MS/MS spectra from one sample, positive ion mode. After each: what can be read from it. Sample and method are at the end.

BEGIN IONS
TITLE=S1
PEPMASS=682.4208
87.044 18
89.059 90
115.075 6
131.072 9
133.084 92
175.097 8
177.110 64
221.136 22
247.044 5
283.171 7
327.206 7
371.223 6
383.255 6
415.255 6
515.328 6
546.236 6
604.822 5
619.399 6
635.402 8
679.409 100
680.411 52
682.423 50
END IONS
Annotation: Best ion formula, uncertain: C29H64NO16+. This scan alone may not settle the call. Elutes at 3.2 min.

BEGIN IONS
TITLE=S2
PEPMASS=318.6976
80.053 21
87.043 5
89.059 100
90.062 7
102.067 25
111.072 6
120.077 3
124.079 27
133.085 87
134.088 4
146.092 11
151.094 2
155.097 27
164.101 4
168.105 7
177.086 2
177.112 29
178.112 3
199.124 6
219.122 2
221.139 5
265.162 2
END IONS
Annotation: Small ions: 89.059 C4H9O2+. Elutes at 3.1 min.

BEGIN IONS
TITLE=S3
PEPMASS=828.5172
87.041 7
89.057 15
117.090 2
133.085 42 C6H13O3+
177.110 6
178.117 2
219.119 3
221.137 5 C10H21O5+
251.096 2
265.169 2
305.018 2
381.683 2
472.883 2
525.276 2
530.221 2
575.501 2
605.188 2
626.985 3
807.486 2
811.492 8 C36H75O19+ loss of NH3
812.498 2
828.513 100 precursor
END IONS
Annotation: [M+NH4]+ of C36H74O19; best candidate, uncertain: OCCOCCOCCOCCOCCOCCOCCOCCOCCOCCOCCOCCOCCOCCOCCOCCOCCOCCO. This scan alone may not settle the call. Elutes at 3.3 min.
Candidates for C36H74O19 [M+NH4]+, with the chance of each: OCCOCCOCCOCCOCCOCCOCCOCCOCCOCCOCCOCCOCCOCCOCCOCCOCCOCCO, p=0.65; something else, p=0.35

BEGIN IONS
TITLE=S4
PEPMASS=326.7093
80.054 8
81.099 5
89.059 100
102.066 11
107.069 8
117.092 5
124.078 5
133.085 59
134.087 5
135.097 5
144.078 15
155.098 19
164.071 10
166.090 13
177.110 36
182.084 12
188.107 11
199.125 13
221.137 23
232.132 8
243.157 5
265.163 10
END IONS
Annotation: Small ions: 107.069 C4H11O3+, 102.066 C3H8N3O+, 89.059 C4H9O2+. Elutes at 3.1 min.

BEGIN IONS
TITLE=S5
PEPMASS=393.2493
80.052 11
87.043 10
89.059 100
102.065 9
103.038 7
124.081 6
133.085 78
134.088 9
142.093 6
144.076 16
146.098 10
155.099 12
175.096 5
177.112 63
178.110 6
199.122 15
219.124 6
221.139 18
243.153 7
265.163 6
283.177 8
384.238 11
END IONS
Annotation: Small ions: 103.038 C4H7O3+, 102.065 C3H8N3O+, 89.059 C4H9O2+. Formula candidates: C20H33N4O4+ (70% of fragment height). Elutes at 3.3 min.

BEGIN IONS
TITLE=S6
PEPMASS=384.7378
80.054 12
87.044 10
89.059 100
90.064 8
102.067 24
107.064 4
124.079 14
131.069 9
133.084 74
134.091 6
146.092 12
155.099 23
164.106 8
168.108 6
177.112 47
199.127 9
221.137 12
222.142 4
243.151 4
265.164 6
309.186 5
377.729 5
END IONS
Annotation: Small ions: 89.059 C4H9O2+, 87.044 C4H7O2+. Elutes at 3.3 min.

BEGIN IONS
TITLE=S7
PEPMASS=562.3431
87.043 84 C4H7O2+
89.058 10
90.061 5
133.084 16
175.098 6
177.109 6
213.110 6
219.127 5
221.140 5
263.151 6
265.157 4 C19H21O+
409.128 4
463.153 5
499.330 4
501.501 4
543.059 4
545.312 50
546.310 8 C23H48NO13+ loss of CH4
548.804 8
558.738 5
559.285 4
562.343 100 precursor
END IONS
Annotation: Best ion formula, uncertain: C24H52NO13+. This scan alone may not settle the call. Elutes at 3.3 min.

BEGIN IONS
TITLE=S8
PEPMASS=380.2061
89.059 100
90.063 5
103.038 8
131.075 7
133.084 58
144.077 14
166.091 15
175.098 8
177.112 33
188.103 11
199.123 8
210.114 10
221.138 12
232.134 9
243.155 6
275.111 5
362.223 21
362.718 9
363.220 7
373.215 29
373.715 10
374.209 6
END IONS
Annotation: Likely magnesium adduct ion: MgC17H30N3O5+. Elutes at 3.3 min.

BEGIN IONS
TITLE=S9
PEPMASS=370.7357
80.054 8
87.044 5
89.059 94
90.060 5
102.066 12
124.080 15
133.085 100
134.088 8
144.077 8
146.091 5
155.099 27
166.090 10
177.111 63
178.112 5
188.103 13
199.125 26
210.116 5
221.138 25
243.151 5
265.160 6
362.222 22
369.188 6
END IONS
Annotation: Small ions: 146.091 C5H12N3O2+, 89.059 C4H9O2+. Elutes at 3.2 min.

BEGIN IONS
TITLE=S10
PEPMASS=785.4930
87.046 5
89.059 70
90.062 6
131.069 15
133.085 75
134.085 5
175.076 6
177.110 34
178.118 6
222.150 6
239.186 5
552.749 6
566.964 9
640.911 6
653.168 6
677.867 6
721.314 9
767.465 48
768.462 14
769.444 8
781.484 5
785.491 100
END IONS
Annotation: [M+NH4]+ of C34H70O18; best candidate, uncertain: HO-PEG17-OH, OCCOCCOCCOCCOCCOCCOCCOCCOCCOCCOCCOCCOCCOCCOCCOCCOCCO. What was isolated is the M+1 isotope of that ion. Elutes at 3.3 min.

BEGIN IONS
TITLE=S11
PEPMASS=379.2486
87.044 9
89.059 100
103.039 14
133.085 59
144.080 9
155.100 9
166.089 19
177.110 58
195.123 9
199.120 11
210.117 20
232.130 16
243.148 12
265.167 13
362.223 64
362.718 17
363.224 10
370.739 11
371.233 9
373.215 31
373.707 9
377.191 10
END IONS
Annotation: Best ion formula, uncertain: C22H35O5+. This scan alone may not settle the call. Elutes at 3.3 min.

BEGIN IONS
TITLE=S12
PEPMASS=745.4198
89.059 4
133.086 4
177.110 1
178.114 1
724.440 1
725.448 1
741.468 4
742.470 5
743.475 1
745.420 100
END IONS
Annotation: Best ion formula, uncertain: C32H66NaO17+. This scan alone may not settle the call. Elutes at 3.2 min.

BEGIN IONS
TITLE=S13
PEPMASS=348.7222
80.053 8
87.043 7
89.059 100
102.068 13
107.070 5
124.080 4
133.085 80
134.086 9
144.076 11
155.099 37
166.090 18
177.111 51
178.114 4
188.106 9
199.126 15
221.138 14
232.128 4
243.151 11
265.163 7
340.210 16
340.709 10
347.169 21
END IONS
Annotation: Small ions: 144.076 C5H10N3O2+, 107.070 C4H11O3+, 89.059 C4H9O2+, 87.043 C4H7O2+. Elutes at 3.2 min.

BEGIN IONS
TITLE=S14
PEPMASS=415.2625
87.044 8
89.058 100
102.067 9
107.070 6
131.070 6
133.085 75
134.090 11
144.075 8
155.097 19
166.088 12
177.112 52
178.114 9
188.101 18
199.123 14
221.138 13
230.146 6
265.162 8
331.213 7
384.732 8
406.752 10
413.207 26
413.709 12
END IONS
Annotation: Small ions: 131.070 C6H11O3+, 107.070 C4H11O3+, 89.058 C4H9O2+, 87.044 C4H7O2+. Elutes at 3.3 min.

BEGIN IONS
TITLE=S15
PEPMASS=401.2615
80.054 21
87.044 10 C4H7O2+
89.059 90 C4H9O2+
102.067 12
103.037 13
133.085 100 C6H13O3+
134.088 12
144.077 10
166.090 13
173.083 12 C11H11NO+•
177.111 52 C8H17O4+
188.104 25
199.125 26
210.116 20 C14H14N2+•
221.138 29 C10H21O5+
243.152 15
254.140 14
265.161 15
362.223 10
384.231 41
384.733 17
395.226 22
END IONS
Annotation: Best ion formula, uncertain: C20H37N2O6+. This scan alone may not settle the call. Elutes at 3.3 min.

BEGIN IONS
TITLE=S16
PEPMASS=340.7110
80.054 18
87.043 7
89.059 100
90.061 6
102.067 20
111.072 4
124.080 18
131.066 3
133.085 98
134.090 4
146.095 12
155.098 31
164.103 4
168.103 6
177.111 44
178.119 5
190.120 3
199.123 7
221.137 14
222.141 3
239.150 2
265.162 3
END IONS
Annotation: Small ions: 89.059 C4H9O2+, 87.043 C4H7O2+. Elutes at 3.2 min.

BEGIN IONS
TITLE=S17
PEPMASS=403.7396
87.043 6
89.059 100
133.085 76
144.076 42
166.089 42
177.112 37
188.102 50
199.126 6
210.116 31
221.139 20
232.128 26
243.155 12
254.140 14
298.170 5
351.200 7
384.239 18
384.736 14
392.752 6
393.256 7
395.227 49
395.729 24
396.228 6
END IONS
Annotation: Small ions: 144.076 C5H10N3O2+, 89.059 C4H9O2+. Elutes at 3.3 min.

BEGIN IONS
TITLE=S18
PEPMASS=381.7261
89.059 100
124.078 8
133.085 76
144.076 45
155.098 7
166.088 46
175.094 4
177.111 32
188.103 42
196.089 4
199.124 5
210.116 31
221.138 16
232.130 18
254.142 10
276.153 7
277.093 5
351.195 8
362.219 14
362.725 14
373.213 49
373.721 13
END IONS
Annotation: Small ions: 144.076 C5H10N3O2+, 89.059 C4H9O2+. Elutes at 3.3 min.

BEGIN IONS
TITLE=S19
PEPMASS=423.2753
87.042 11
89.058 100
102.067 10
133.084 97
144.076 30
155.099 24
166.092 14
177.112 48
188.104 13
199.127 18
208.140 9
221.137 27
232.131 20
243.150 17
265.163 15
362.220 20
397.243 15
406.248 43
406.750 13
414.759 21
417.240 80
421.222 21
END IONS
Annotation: Mass differences fit NH3 to 406.248. Small ions: 144.076 C5H10N3O2+. Elutes at 3.3 min.

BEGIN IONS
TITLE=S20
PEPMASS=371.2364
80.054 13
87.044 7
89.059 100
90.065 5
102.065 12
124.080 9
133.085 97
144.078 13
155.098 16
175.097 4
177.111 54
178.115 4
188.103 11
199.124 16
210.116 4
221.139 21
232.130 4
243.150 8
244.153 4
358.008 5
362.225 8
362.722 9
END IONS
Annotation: Small ions: 102.065 C3H8N3O+, 89.059 C4H9O2+, 87.044 C4H7O2+. Elutes at 3.3 min.

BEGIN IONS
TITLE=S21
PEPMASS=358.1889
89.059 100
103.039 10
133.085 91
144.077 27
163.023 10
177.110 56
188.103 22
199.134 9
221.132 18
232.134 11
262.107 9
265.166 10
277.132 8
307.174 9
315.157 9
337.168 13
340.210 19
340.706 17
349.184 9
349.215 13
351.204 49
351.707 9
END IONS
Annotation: Small ions: 103.039 C4H7O3+, 89.059 C4H9O2+. Elutes at 3.2 min.

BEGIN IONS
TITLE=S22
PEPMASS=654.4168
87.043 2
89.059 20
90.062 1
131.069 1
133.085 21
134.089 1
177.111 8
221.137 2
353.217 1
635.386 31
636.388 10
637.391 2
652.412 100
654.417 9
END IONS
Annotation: [M+NH4]+ of C28H58O15, probably HO-PEG14-OH, OCCOCCOCCOCCOCCOCCOCCOCCOCCOCCOCCOCCOCCOCCO. Likely class: Organooxygen compounds. What was isolated is the M+2 isotope of that ion. Elutes at 3.1 min.

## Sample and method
Organism: Homo sapiens
Acquired on: maXis
Study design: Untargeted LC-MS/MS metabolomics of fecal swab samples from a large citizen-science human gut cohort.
Clinical group: healthy
Extract: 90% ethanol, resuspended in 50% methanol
Material: feces
Data set: AmericanGut3K dataset
Tags: Fecal
Repository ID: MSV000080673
